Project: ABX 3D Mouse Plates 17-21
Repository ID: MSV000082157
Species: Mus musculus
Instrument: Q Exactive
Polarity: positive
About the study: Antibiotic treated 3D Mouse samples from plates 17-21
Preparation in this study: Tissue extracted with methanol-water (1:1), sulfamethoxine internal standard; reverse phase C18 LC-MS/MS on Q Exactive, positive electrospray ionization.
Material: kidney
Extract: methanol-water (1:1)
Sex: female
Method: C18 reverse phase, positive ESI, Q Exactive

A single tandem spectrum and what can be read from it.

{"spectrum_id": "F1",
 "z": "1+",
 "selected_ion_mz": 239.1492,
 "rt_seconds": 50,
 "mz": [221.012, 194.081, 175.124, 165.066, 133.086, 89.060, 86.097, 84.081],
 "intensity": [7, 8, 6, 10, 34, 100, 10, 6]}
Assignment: [M+H]+ of C10H22O6; best candidate, uncertain: pentaethylene glycol, OCCOCCOCCOCCOCCO.
Candidates for C10H22O6 [M+H]+, with the chance of each: pentaethylene glycol, OCCOCCOCCOCCOCCO (67%); none of these (33%)
